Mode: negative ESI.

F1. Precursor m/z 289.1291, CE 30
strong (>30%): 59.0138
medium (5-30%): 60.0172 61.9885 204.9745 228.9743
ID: Tentative composition C13H21O7-. This spectrum alone may not be enough to confirm it. (p = 0.72) The spectrum may be mixed. Retention time: 22.1 min.
Peaks:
  m/z 59.0138 C2H3O2-

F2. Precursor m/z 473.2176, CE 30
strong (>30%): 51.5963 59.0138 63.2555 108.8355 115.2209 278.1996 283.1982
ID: Tentative composition C26H33O8-. Much of the strong signal is not assigned to this ion. The spectrum may be mixed. Retention time: 22.0 min.

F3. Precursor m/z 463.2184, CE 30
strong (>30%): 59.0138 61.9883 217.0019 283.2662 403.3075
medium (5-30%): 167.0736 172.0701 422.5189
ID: Composition C21H35O11-; not identified further. This ion alone may not settle the call. Much of the strong signal is not assigned to this ion. The spectrum may be mixed. Retention time: 19.2 min.

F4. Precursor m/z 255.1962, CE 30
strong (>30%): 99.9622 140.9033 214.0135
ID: Tentative composition C15H27O3-. The spectrum may be mixed. Retention time: 25.2 min.

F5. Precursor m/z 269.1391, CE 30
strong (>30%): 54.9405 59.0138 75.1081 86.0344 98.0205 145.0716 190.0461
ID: Tentative composition C14H21O5-. A better scan would help confirm this. The spectrum may be mixed. Retention time: 19.4 min.

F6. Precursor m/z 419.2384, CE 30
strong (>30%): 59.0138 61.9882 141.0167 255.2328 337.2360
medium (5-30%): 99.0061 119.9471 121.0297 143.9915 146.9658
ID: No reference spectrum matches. No confident formula. Retention time: 23.5 min.

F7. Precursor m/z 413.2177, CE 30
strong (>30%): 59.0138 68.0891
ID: Tentative composition C21H33O8-. This ion alone may not settle the call. (p = 0.78) The spectrum may be mixed. Retention time: 20.4 min.
Peaks:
  m/z 59.0138 C2H3O2-

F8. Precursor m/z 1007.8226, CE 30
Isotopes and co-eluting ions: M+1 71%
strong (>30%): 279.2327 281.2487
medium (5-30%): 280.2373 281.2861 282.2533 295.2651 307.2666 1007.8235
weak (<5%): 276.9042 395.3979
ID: Tentative composition C60H113NO8P-. What was isolated is the M+1 isotope of that ion. (p = 0.69). Retention time: 20.3 min.

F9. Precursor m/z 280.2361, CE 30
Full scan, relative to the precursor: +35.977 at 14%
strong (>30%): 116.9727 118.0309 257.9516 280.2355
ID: Tentative composition C18H31O2-. What was isolated is the M+1 isotope of that ion. Retention time: 22.0 min.

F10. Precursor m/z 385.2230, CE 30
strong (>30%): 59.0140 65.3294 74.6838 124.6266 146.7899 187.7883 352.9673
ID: Composition C20H33O7-; not identified further. This ion alone may not settle the call. Much of the strong signal is not assigned to this ion. The spectrum may be mixed. Retention time: 27.6 min.

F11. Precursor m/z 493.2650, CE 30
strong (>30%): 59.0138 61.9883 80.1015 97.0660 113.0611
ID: Tentative composition C23H41O11-. This ion alone may not settle the call. (p = 0.52) The spectrum may be mixed. Retention time: 19.7 min.
Peaks:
  m/z 113.0611 C6H9O2-
  m/z 97.0660 C6H9O-
  m/z 59.0138 C2H3O2-

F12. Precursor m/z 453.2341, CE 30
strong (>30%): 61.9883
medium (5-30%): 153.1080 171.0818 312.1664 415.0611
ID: Tentative composition C20H37O11-. This ion alone may not settle the call. Much of the strong signal is not assigned to this ion. The spectrum may be mixed. Retention time: 29.2 min.

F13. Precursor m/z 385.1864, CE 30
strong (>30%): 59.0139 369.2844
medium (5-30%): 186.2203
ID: Tentative composition C19H29O8-. This ion alone may not settle the call. Much of the strong signal is not assigned to this ion. The spectrum may be mixed. Retention time: 20.5 min.

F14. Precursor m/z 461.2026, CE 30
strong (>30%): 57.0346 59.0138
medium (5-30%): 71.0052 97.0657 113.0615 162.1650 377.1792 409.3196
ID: Tentative composition C21H33O11-. (p = 0.77) The spectrum may be mixed. Retention time: 19.6 min.
Peaks:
  m/z 113.0615 C6H9O2-
  m/z 97.0657 C6H9O-
  m/z 59.0138 C2H3O2-
  m/z 57.0346 C3H5O-

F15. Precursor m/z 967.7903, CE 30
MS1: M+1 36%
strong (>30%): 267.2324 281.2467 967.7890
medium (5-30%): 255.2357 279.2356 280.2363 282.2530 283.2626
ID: Tentative composition C57H109NO8P-. What was isolated is the M+1 isotope of that ion. Retention time: 19.2 min.

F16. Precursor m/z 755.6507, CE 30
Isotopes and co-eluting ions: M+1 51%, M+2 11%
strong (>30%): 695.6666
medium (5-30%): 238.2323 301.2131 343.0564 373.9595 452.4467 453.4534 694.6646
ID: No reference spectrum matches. Formula candidates: C44H87N2O7- 0.76. The first would be C42H84N2O5 as [M+CH3COO]-. Under C44H87N2O7-: assigned ions: 452.4467 C29H58NO2-, 301.2131 C15H29N2O4-. Retention time: 19.4 min.

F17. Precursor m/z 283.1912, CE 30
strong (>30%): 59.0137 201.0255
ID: Tentative composition C16H27O4-. The spectrum may be mixed. Retention time: 19.5 min.

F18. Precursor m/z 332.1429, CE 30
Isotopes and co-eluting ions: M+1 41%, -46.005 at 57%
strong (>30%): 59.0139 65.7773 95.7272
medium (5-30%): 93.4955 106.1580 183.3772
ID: Composition C15H23O8-; not identified further. What was isolated is the M+1 isotope of that ion. Retention time: 28.4 min.

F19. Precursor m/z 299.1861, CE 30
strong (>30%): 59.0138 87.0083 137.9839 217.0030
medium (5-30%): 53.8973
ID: Tentative composition C16H27O5-. (p = 0.79) The spectrum may be mixed. Retention time: 21.2 min.
Peaks:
  m/z 87.0083 C3H3O3-
  m/z 59.0138 C2H3O2-

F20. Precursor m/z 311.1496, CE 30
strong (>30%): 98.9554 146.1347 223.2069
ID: Tentative composition C16H23O6-. This ion alone may not settle the call. The spectrum may be mixed. Retention time: 19.7 min.

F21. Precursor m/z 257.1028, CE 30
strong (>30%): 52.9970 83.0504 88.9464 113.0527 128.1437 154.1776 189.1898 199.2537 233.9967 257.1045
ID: Tentative composition C12H17O6-. A better scan would help confirm this. The spectrum may be mixed. Retention time: 26.2 min.

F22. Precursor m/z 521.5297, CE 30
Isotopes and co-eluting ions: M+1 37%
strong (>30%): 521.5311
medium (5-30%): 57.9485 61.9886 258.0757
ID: Tentative composition C35H69O2-. Retention time: 20.1 min.

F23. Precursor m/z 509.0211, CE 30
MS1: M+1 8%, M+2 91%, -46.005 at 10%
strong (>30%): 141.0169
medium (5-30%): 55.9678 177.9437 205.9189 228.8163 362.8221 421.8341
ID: Reads as inorganic or metal-containing ion. (p = 0.65). Retention time: 26.4 min.

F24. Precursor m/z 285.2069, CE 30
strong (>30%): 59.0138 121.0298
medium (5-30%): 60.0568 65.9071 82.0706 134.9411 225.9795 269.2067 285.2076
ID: Composition C16H29O4-; not identified further. A better scan would help confirm this. (p = 0.94) The spectrum may be mixed. Retention time: 21.3 min.
Peaks:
  m/z 285.2076 C16H29O4- (precursor)
  m/z 121.0298 C7H5O2- (loss of C9H24O2)
  m/z 59.0138 C2H3O2-

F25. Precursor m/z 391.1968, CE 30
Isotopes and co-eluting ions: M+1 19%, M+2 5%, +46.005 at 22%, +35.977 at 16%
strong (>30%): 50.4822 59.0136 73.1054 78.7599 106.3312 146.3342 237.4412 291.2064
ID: Tentative composition C18H31O9-. Much of the strong signal is not assigned to this ion. Retention time: 28.4 min.

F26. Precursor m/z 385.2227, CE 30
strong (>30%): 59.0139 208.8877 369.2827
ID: Tentative composition C20H33O7-. This ion alone may not settle the call. Much of the strong signal is not assigned to this ion. The spectrum may be mixed. Retention time: 20.4 min.

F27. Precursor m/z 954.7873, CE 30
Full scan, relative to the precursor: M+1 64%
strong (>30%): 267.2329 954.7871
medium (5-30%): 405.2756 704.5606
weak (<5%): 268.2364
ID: Tentative composition C56H109NO8P-. (p = 0.65). Retention time: 19.6 min.
Peaks:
  m/z 954.7871 C56H109NO8P- (precursor)
  m/z 704.5606 C39H79NO7P-
  m/z 267.2329 C17H31O2-

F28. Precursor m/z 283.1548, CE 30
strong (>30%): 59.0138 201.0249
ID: Tentative composition C15H23O5-. This ion alone may not settle the call. (p = 0.86) The spectrum may be mixed. Retention time: 19.6 min.
Peaks:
  m/z 59.0138 C2H3O2-

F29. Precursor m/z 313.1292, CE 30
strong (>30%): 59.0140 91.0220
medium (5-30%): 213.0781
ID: Tentative composition C15H21O7-. This ion alone may not settle the call. The spectrum may be mixed. Retention time: 21.0 min.

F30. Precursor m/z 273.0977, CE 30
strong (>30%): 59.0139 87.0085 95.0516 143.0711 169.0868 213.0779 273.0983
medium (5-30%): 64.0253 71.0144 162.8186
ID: Composition C12H17O7-; not identified further. (p = 0.99) The spectrum may be mixed. Retention time: 29.0 min.
Peaks:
  m/z 273.0983 C12H17O7- (precursor)
  m/z 169.0868 C9H13O3- (loss of C3H4O4)
  m/z 143.0711 C7H11O3- (loss of C5H6O4)
  m/z 87.0085 C3H3O3- (loss of C9H14O4)
  m/z 71.0144 C3H3O2-
  m/z 59.0139 C2H3O2-

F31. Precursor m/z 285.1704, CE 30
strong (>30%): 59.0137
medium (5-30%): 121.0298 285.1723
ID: Composition C15H25O5-; not identified further. A better scan would help confirm this. (p = 0.90) The spectrum may be mixed. Retention time: 21.0 min.
Peaks:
  m/z 285.1723 C15H25O5- (precursor)
  m/z 121.0298 C7H5O2- (loss of C8H20O3)
  m/z 59.0137 C2H3O2-

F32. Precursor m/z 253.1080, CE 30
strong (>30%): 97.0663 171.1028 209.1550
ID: Tentative composition C13H17O5-. This ion alone may not settle the call. The spectrum may be mixed. Retention time: 19.4 min.

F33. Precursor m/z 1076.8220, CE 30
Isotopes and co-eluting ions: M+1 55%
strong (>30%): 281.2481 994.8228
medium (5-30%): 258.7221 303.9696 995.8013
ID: Tentative composition C61H116NNaO10P-. Retention time: 20.1 min.
Peaks:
  m/z 995.8013 C57H113NaO9P- (loss of C4H3NO)
  m/z 994.8228 C59H113NO8P- (loss of C2H3NaO2)
  m/z 281.2481 C18H33O2-

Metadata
Organism or sample type: Caenorhabditis elegans
MS platform: Thermo Orbitrap ID-X Tribrid
Material: whole worms (day 1 adults)
Method: negative mode lipidomics, C18
Time: day 1 adult
Genotype: osm-8(dr170) mutant
Medium: NGM plates with OP50, 51 mM NaCl
This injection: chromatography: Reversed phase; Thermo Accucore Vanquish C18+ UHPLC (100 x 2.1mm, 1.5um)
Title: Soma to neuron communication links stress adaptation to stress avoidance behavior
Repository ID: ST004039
